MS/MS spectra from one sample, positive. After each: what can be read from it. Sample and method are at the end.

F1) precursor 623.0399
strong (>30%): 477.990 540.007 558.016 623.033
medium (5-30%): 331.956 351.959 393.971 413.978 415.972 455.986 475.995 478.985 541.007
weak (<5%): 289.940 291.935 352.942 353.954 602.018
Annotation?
Likely inorganic or metal-containing ion. This scan alone may not settle the call. (p = 0.73). It comes off at 5.5 min.

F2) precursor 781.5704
strong (>30%): 391.286 [C24H39O4+]
medium (5-30%): 355.266 [C24H35O2+] 356.265 373.274 [C24H37O3+] 392.292
weak (<5%): 288.921 337.246 393.294 685.603
Identity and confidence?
Best ion formula, uncertain: C48H77O8+. This scan alone may not settle the call. (p = 0.84). It comes off at 5.5 min.

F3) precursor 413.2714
strong (>30%): 337.252 355.264 [C24H35O2+ (loss of H3NaO2)] 356.266 411.221 413.267 [C24H38NaO4+ (precursor)]
medium (5-30%): 81.072 93.070 [C7H9+] 95.085 [C7H11+] 105.071 107.086 [C8H11+] 109.101 [C8H13+] 121.101 [C9H13+] 133.100 [C10H13+] 135.117 [C10H15+] 145.101 [C11H13+] 147.117 [C11H15+] 149.133 [C11H17+] 159.118 161.135 171.116 [C13H15+] 173.065 173.130 197.135 199.151 201.165 207.138 [C13H19O2+] 211.150 213.166 215.182 227.179 [C17H23+] 259.178 283.125 319.241 357.277 373.276 375.221
Annotation?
Likely formula C24H38O4 ([M+Na]+, ion C24H38NaO4+). Likely class: Steroids and steroid derivatives. This scan alone may not settle the call. (p = 0.74). It comes off at 5.6 min.
Chance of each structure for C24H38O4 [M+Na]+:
12-Ketolithocholic acid, CC(CCC(=O)O)C1CCC2C3CCC4CC(O)CCC4(C)C3CC(=O)C12C 15%
Apocholic acid, CC(CCC(=O)O)C1CCC2=C3CCC4CC(O)CCC4(C)C3CC(O)C21C 5%
CC(CCC(=O)O)C1CCC2C3CC(=O)C4CC(O)CCC4(C)C3CCC12C 3%
3beta,12alpha-Dihydroxychol-5-en-24-oic Acid, CC(CCC(=O)O)C1CCC2C3CC=C4CC(O)CCC4(C)C3CC(O)C12C 3%
something else 74%

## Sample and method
Sample origin: Homo sapiens
Acquired on: maXis
Preparation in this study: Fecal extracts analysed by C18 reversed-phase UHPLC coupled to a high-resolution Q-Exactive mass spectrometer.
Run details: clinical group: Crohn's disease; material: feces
Dataset: IBD Severity Part 2 Human Samples
